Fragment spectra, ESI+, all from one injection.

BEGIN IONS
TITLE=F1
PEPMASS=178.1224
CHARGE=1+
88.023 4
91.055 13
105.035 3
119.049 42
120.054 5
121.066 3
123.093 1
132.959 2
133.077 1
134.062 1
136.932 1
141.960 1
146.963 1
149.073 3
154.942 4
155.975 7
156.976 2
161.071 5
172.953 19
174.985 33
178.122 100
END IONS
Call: Ion formula C11H16NO+; adduct and structure open. Retention time: 1.6 min.

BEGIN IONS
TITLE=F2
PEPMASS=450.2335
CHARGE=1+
111.046 10
127.077 2
127.088 2
129.056 3
155.070 100
156.076 9
173.081 22 C8H13O4+
217.110 18
345.158 2
389.186 10
431.014 3
433.152 4
433.207 81 C20H33O10+ (NH3 lost)
434.211 22
END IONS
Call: [M+NH4]+ of C20H32O10, probably 1,4,7,14,17,20-hexaoxacyclohexacosane-8,13,21,26-tetrone, O=C1CCCCC(=O)OCCOCCOC(=O)CCCCC(=O)OCCOCCO1. Class: Carboxylic acids and derivatives. Estimated probability 0.73. Retention time: 1.6 min.
Candidates for C20H32O10 [M+NH4]+, with the chance of each: 1,4,7,14,17,20-hexaoxacyclohexacosane-8,13,21,26-tetrone, O=C1CCCCC(=O)OCCOCCOC(=O)CCCCC(=O)OCCOCCO1 (0.73); none of these (0.27)

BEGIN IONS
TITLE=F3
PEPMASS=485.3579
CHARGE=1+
81.071 4
102.092 100 C5H12NO+
103.096 5
123.118 6 C9H15+
128.108 4 C7H14NO+
184.172 4
187.858 3
302.200 14
323.995 4
390.797 3
485.358 98 C26H49N2O6+ (precursor)
END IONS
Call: [M+H]+ of C26H48N2O6, probably CC1(C)CC(OC(=O)CCC(=O)OC2CC(C)(C)N(CCO)C(C)(C)C2)CC(C)(C)N1CCO. Class: Piperidines. Estimated probability 0.72. Retention time: 1.6 min.
Candidates for C26H48N2O6 [M+H]+, with the chance of each: CC1(C)CC(OC(=O)CCC(=O)OC2CC(C)(C)N(CCO)C(C)(C)C2)CC(C)(C)N1CCO (0.72); CCON1C(C)(C)CC(OC(=O)CCC(=O)OC2CC(C)(C)N(OCC)C(C)(C)C2)CC1(C)C (0.04); none of these (0.24)

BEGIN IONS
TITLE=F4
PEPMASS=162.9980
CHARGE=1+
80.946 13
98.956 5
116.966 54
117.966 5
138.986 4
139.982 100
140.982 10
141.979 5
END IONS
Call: Likely inorganic or metal-containing ion. Estimated probability 0.80. Retention time: 1.6 min.

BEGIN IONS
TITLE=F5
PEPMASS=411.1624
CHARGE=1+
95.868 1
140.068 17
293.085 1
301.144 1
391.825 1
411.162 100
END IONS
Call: Ion formula C18H28NaO9+; adduct and structure open. Another ion of the same compound would help confirm this. Retention time: 1.6 min.

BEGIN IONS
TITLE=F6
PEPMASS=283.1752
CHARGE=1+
84.961 6
88.040 6
89.061 100 C4H9O2+ from *CCOCCO
109.848 4
133.086 55
134.090 6
149.072 8
177.114 9 C8H17O4+ from *CCOCCOCCOCCO
207.116 6
239.152 24
END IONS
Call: [M+H]+ of C12H26O7, probably Hexaethylene glycol, OCCOCCOCCOCCOCCOCCO. Class: Organooxygen compounds. Estimated probability 0.88. Retention time: 1.6 min.
Candidates for C12H26O7 [M+H]+, with the chance of each: Hexaethylene glycol, OCCOCCOCCOCCOCCOCCO (0.88); none of these (0.12)

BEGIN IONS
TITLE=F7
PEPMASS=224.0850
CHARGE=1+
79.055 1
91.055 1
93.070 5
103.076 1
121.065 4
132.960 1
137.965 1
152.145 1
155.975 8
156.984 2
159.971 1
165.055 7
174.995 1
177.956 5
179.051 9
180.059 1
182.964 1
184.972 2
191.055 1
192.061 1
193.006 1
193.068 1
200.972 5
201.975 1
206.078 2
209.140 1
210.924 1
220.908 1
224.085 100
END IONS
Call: Precursor loses CH4O to 192.061. Small ions: 93.070 C7H9+, 91.055 C7H7+, 79.055 C6H7+. No formula scored well. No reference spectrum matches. Retention time: 1.6 min.

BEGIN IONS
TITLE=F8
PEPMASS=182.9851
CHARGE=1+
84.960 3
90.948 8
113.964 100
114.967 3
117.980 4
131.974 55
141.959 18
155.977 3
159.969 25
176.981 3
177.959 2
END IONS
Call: Likely inorganic or metal-containing ion. Estimated probability 0.80. Retention time: 1.7 min.

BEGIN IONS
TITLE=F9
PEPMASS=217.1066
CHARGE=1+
83.050 13 C5H7O+ (C5H10O4 lost)
83.087 3
85.066 4 C5H9O+ (C5H8O4 lost)
87.045 3
89.025 4
89.060 8 C4H9O2+ (C6H8O3 lost)
101.061 10 C5H9O2+ (C5H8O3 lost)
111.044 42 C6H7O2+ (C4H10O3 lost)
112.049 3
113.061 3
127.077 4
129.055 21 C6H9O3+ (C4H8O2 lost)
155.070 93
156.076 10
172.953 5
173.081 52 C8H13O4+ (C2H4O lost)
174.085 5
193.950 4
194.943 44
195.943 7
199.097 6 C10H15O4+ (H2O lost)
212.953 5
217.106 100 C10H17O5+ (precursor)
END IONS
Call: Tentatively Lactone G (AA-DEG), O=C1CCCCC(=O)OCCOCCO1 (C10H16O5, [M+H]+). A better scan would help confirm this. Estimated probability 0.57. Retention time: 1.7 min.
Candidates for C10H16O5 [M+H]+, with the chance of each: Lactone G (AA-DEG), O=C1CCCCC(=O)OCCOCCO1 (0.57); none of these (0.43)

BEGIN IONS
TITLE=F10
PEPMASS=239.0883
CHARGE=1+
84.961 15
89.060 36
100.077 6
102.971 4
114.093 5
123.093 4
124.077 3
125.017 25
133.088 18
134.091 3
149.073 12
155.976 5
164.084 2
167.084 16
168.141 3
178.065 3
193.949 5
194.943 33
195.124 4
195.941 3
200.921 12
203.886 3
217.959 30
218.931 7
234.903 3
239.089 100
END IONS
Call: Ion formula C10H16NaO5+; adduct and structure open. Another ion of the same compound would help confirm this. Much of the strong signal is not assigned to this ion. Retention time: 1.7 min.

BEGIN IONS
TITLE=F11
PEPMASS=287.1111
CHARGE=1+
84.961 2
112.927 1
139.088 3 C7H11N2O+ (C5H5N2NaO2 lost)
168.124 1
200.046 34 C10H6N3O2+ (C2H10NNaO lost)
201.049 2
208.885 2
226.898 5
237.912 5
239.919 1
255.922 2
263.910 6
264.875 3
265.901 1
270.130 1
287.111 100 C12H16N4NaO3+ (precursor)
END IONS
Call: Ion C12H16N4NaO3+, likely [M+Na]+ of C12H16N4O3; structure open. Another ion of the same compound would help confirm this. Estimated probability 0.79. Retention time: 1.7 min.

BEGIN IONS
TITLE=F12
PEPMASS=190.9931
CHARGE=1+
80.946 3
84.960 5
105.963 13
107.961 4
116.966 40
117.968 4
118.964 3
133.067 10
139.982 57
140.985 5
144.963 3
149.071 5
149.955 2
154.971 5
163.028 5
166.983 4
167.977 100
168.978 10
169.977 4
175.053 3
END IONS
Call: Likely inorganic or metal-containing ion. Estimated probability 0.80. Retention time: 1.7 min.

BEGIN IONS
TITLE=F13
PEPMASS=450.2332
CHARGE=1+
83.050 4 C5H7O+
111.046 10 C6H7O2+
129.056 3
155.070 100
156.075 4
173.081 20 C8H13O4+
217.110 19
218.114 3
378.176 2
389.187 9
433.206 100 C20H33O10+ (NH3 lost)
434.209 24
END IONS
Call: [M+NH4]+ of C20H32O10, probably 1,4,7,14,17,20-hexaoxacyclohexacosane-8,13,21,26-tetrone, O=C1CCCCC(=O)OCCOCCOC(=O)CCCCC(=O)OCCOCCO1. Class: Carboxylic acids and derivatives. Estimated probability 0.74. Retention time: 1.7 min.
Candidates for C20H32O10 [M+NH4]+, with the chance of each: 1,4,7,14,17,20-hexaoxacyclohexacosane-8,13,21,26-tetrone, O=C1CCCCC(=O)OCCOCCOC(=O)CCCCC(=O)OCCOCCO1 (0.74); none of these (0.26)

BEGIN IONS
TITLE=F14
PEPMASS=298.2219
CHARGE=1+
84.961 10
87.045 17 C4H7O2+
88.040 13
89.060 96 C4H9O2+
103.040 36 C4H7O3+ (C9H25NO3 lost)
103.077 67 C5H11O2+ (C8H21NO4 lost)
107.072 11 C4H11O3+ (C9H21NO3 lost)
117.056 16 C5H9O3+ (C8H23NO3 lost)
123.093 10
133.088 70
147.103 14
149.072 28
150.077 10
156.138 98 C9H18NO+ (C4H14O5 lost)
175.063 10
177.115 13
193.099 8
239.881 9
253.164 100 C11H25O6+ (C2H7N lost)
254.173 13
263.116 16
298.225 13 C13H32NO6+ (precursor)
END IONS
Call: Tentative composition C13H32NO6+. A better scan would help confirm this. Estimated probability 0.75. Retention time: 1.7 min.

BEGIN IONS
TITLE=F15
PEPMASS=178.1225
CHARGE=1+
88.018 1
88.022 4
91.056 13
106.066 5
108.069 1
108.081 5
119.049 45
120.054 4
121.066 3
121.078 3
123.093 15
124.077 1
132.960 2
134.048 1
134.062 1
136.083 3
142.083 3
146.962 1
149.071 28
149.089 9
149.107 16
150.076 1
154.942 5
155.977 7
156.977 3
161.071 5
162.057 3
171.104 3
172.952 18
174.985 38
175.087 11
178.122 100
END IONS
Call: Tentative composition C11H16NO+. Retention time: 1.7 min.

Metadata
Sample origin: Homo sapiens
Acquired on: Q Exactive
Study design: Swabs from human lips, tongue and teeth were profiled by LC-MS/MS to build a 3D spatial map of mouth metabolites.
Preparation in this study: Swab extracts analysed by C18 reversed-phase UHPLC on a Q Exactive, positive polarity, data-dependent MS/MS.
Method: C18 RP-UHPLC, Q Exactive, positive mode
Material: mouth swab
Dataset: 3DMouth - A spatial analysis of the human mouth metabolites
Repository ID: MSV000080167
